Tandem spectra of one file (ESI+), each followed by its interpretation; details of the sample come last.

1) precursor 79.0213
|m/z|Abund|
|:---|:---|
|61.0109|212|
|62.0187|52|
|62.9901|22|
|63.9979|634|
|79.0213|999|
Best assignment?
C2H6OS, seen as [M+H]+; assigned to Dimethyl sulfoxide, C[S+](C)[O-]. Confidence 0.90. tR 1057 s.
Annotated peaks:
m/z 61.0109 C2H5S+
m/z 79.0213 C2H7OS+ precursor
Candidates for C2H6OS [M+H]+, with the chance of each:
0.90 Dimethyl sulfoxide, C[S+](C)[O-]
0.10 none of these

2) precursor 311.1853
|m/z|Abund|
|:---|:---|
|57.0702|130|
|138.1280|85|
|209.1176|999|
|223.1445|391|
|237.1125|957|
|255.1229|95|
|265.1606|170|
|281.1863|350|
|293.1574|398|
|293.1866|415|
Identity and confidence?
Ion C17H27O5+, likely [M+H]+ of C17H26O5; structure open. A better scan would help confirm this. Confidence 0.82. tR 1059 s.
Annotated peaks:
m/z 57.0702 C4H9+
m/z 209.1176 C12H17O3+
m/z 237.1125 C13H17O4+
m/z 255.1229 C13H19O5+

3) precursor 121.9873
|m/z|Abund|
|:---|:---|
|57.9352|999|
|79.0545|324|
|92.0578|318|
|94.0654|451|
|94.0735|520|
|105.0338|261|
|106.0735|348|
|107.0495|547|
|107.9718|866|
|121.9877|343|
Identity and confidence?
Likely inorganic or metal-containing ion. A better scan would help confirm this. Confidence 0.78. tR 1060 s.

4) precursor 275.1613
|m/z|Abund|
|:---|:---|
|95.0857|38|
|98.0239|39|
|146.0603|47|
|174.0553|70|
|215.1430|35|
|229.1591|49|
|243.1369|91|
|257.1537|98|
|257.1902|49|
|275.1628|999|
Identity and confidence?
The ion is C15H24NaO3+. Another ion of the same compound would help confirm this. tR 1060 s.

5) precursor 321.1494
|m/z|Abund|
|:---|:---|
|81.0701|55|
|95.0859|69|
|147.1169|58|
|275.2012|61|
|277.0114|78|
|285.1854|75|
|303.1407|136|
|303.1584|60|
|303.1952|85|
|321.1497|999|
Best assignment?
Ion formula probably C21H21O3+. A better scan would help confirm this. tR 1061 s.

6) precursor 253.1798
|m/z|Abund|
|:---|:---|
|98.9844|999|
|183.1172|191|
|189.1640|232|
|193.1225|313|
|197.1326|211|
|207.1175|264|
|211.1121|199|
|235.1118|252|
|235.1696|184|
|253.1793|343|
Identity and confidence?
Ion formula probably C15H25O3+. tR 1062 s.

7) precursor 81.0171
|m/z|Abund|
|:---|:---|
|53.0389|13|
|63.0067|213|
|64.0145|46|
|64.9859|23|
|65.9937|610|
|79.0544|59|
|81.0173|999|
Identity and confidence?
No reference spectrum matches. Formula: undetermined. Mass differences fit H2O to 63.0067. tR 1062 s.

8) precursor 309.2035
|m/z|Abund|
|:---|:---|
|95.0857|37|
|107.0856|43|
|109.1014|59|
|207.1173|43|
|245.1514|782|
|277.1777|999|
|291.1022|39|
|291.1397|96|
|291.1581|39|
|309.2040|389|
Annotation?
Ion formula probably C16H30NaO4+. The call may need more than this one scan. Confidence 0.62. tR 1064 s.
Annotated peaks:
m/z 107.0856 C8H11+
m/z 109.1014 C8H13+
m/z 277.1777 C15H26NaO3+
m/z 309.2040 C16H30NaO4+ precursor

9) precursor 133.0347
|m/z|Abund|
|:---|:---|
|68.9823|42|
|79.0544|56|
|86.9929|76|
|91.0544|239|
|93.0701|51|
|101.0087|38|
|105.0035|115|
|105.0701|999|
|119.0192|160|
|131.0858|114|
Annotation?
Probably not a sample metabolite as such: magnesium adduct ion, MgC3H9O4+. A better scan would help confirm this. Confidence 0.81. tR 1065 s.

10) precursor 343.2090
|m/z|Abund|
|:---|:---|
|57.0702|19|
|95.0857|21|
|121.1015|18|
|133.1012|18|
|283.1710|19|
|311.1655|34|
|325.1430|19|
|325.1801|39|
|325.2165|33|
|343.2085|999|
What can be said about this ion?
Ion formula probably C16H32NaO6+. A better scan would help confirm this. Confidence 0.75. tR 1065 s.
Annotated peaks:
m/z 57.0702 C4H9+
m/z 95.0857 C7H11+
m/z 121.1015 C9H13+
m/z 133.1012 C10H13+
m/z 343.2085 C16H32NaO6+ precursor

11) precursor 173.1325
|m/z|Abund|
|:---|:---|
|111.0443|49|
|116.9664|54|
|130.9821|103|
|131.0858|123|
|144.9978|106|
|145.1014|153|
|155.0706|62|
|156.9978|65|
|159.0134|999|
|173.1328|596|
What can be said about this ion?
Ion formula probably C13H17+. tR 1066 s.

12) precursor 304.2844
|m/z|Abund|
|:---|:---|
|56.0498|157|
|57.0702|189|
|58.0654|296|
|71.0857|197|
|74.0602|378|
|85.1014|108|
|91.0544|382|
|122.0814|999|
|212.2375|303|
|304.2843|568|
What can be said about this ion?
Ion formula probably C17H38NO3+. Confidence 0.81. tR 1068 s.
Annotated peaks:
m/z 56.0498 C3H6N+
m/z 57.0702 C4H9+
m/z 58.0654 C3H8N+
m/z 71.0857 C5H11+
m/z 74.0602 C3H8NO+
m/z 85.1014 C6H13+
m/z 91.0544 C7H7+
m/z 122.0814 C4H12NO3+
m/z 212.2375 C14H30N+
m/z 304.2843 C17H38NO3+ precursor

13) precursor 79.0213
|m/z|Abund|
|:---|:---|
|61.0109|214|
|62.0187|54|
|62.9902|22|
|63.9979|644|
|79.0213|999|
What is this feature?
C2H6OS, seen as [M+H]+; assigned to Dimethyl sulfoxide, C[S+](C)[O-]. Confidence 0.90. tR 1068 s.
Annotated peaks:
m/z 61.0109 C2H5S+
m/z 79.0213 C2H7OS+ precursor
Candidates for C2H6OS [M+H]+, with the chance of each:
0.90 Dimethyl sulfoxide, C[S+](C)[O-]
0.10 none of these

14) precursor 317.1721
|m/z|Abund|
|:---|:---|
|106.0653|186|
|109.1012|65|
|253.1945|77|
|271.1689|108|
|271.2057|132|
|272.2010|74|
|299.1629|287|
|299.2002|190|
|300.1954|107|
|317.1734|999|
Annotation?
Ion formula probably C17H26NaO4+. Confidence 0.59. tR 1068 s.
Annotated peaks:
m/z 109.1012 C8H13+
m/z 299.1629 C17H24NaO3+
m/z 317.1734 C17H26NaO4+ precursor

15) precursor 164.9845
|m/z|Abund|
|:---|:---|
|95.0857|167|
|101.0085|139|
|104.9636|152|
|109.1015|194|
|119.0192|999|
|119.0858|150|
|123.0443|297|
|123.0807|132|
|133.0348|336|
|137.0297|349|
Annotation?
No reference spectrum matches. Formula: undetermined. Mass differences fit C2H4O2 to 104.9636. tR 1068 s.

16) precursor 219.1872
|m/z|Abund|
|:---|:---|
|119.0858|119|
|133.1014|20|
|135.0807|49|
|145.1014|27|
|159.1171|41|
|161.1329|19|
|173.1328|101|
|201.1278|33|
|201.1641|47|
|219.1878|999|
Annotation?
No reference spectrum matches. Formula: undetermined. Fragments with one fitting formula: 173.1328 C13H17+, 161.1329 C12H17+, 159.1171 C12H15+, 145.1014 C11H13+, 133.1014 C10H13+, 119.0858 C9H11+. tR 1071 s.

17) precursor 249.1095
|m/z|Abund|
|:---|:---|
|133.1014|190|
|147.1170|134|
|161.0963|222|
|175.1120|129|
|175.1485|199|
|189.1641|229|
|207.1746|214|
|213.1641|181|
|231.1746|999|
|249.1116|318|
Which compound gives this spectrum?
Ion formula probably C12H18NaO4+. Another ion of the same compound would help confirm this. tR 1071 s.

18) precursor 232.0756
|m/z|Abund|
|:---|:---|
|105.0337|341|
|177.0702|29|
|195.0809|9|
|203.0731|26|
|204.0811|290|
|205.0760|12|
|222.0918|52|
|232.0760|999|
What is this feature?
[M+H-H2O]+ of C16H11NO2, probably 2-Cyano-3,3-diphenylacrylic acid, N#CC(C(=O)O)=C(c1ccccc1)c1ccccc1. Confidence 0.80. tR 1071 s.
Annotated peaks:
m/z 105.0337 C7H5O+
m/z 177.0702 C14H9+
m/z 204.0811 C15H10N+
m/z 232.0760 C16H10NO+ precursor
Candidates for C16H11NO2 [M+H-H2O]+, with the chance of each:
0.80 2-Cyano-3,3-diphenylacrylic acid, N#CC(C(=O)O)=C(c1ccccc1)c1ccccc1
0.20 none of these

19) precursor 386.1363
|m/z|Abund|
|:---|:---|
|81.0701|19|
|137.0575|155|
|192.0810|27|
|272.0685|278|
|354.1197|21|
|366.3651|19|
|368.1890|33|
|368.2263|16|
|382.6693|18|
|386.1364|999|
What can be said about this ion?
Ion C22H21NNaO4+, likely [M+Na]+ of C22H21NO4; structure open. Another ion of the same compound would help confirm this. Confidence 0.81. tR 1072 s.
Annotated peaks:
m/z 81.0701 C6H9+
m/z 137.0575 C6H10NaO2+
m/z 192.0810 C14H10N+
m/z 272.0685 C16H11NNaO2+
m/z 386.1364 C22H21NNaO4+ precursor

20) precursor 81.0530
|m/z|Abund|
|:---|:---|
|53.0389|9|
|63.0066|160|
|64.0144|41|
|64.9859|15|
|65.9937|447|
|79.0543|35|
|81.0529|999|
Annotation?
Ion formula probably C5H6N+. What was isolated is the M+1 isotope of that ion. tR 1072 s.

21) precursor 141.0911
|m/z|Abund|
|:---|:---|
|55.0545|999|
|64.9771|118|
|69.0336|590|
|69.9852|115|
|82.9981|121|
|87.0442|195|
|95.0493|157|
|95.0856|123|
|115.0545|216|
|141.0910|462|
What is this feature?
Ion C8H13O2+, likely [M+H]+ of C8H12O2; structure open. Confidence 0.73. tR 1073 s.
Annotated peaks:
m/z 55.0545 C4H7+
m/z 69.0336 C4H5O+
m/z 87.0442 C4H7O2+
m/z 95.0493 C6H7O+
m/z 95.0856 C7H11+
m/z 141.0910 C8H13O2+ precursor

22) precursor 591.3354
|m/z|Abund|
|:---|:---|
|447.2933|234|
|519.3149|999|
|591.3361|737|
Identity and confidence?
Ion formula probably C27H52NaO12+. Confidence 0.53. tR 1073 s.
Annotated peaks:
m/z 447.2933 C21H44NaO8+
m/z 591.3361 C27H52NaO12+ precursor

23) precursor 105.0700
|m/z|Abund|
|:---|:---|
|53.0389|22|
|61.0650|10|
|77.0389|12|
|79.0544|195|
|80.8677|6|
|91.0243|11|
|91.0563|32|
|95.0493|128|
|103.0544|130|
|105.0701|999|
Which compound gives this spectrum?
The ion is C8H9+. tR 1074 s.

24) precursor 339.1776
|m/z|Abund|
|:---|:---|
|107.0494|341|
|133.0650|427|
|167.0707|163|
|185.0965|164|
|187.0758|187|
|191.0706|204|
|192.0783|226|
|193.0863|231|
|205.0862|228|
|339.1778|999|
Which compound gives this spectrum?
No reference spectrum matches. Formula: undetermined. Fragments with one fitting formula: 107.0494 C7H7O+. tR 1077 s.

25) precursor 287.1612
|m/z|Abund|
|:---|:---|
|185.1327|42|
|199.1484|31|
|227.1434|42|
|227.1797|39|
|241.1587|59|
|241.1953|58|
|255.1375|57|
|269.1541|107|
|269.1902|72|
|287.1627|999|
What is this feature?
The ion is C16H24NaO3+. Another ion of the same compound would help confirm this. Confidence 0.94. tR 1077 s.
Annotated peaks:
m/z 185.1327 C14H17+
m/z 199.1484 C15H19+
m/z 227.1434 C16H19O+
m/z 287.1627 C16H24NaO3+ precursor

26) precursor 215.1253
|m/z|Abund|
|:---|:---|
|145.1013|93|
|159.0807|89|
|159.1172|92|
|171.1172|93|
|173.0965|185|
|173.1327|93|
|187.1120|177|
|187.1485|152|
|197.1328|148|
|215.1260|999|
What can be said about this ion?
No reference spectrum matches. Formula: undetermined. tR 1078 s.

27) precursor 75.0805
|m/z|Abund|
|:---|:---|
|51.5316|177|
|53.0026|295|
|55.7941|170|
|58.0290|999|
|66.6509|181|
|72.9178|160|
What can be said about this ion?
Ion C4H11O+, likely [M+H]+ of C4H10O; structure open. tR 1079 s.

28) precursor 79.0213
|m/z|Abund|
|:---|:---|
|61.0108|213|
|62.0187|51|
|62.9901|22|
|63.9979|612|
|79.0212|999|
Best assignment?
C2H6OS, seen as [M+H]+; assigned to Dimethyl sulfoxide, C[S+](C)[O-]. Confidence 0.90. tR 1079 s.
Annotated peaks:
m/z 61.0108 C2H5S+
m/z 79.0212 C2H7OS+ precursor
Candidates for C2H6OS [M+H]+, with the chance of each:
0.90 Dimethyl sulfoxide, C[S+](C)[O-]
0.10 none of these

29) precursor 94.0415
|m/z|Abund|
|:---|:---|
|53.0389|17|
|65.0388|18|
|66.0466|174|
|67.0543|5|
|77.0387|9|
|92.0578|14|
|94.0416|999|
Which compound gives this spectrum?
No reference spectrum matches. Formula: undetermined. Mass differences fit CO to 66.0466. Fragments with one fitting formula: 77.0387 C6H5+, 65.0388 C5H5+, 53.0389 C4H5+. tR 1080 s.

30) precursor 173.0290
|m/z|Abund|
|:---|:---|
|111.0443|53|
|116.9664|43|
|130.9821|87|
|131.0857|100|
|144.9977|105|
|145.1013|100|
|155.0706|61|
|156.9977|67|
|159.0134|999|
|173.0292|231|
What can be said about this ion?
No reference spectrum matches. Formula: undetermined. Mass differences fit C2H4 to 144.9977. tR 1081 s.

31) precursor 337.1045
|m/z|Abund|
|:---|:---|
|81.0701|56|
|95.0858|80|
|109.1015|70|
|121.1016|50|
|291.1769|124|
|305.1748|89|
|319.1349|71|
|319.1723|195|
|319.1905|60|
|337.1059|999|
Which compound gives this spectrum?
Ion formula probably C18H18NaO5+. tR 1081 s.

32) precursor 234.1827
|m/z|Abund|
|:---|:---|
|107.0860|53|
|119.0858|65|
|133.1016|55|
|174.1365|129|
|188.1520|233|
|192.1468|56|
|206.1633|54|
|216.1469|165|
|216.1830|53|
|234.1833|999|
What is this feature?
The ion is C13H25NNaO+. Another ion of the same compound would help confirm this. tR 1081 s.

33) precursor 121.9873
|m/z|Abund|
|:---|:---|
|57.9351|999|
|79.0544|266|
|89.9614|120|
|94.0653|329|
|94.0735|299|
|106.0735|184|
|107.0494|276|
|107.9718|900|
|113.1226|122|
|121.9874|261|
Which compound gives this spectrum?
Likely inorganic or metal-containing ion. A better scan would help confirm this. Confidence 0.78. tR 1081 s.

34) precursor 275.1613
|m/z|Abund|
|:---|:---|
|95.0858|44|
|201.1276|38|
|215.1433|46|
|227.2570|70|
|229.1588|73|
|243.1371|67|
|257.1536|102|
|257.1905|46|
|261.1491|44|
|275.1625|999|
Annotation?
Ion formula probably C15H24NaO3+. Another ion of the same compound would help confirm this. Confidence 0.90. tR 1082 s.
Annotated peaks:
m/z 95.0858 C7H11+
m/z 201.1276 C14H17O+
m/z 215.1433 C15H19O+
m/z 243.1371 C14H20NaO2+
m/z 275.1625 C15H24NaO3+ precursor

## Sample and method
MS platform: Q Exactive HF
Method: LC-HRMS Q Exactive HF, positive mode
Extract: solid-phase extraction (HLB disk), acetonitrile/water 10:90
Material: river surface water
Setting: river, Luxembourg monitoring
Dataset: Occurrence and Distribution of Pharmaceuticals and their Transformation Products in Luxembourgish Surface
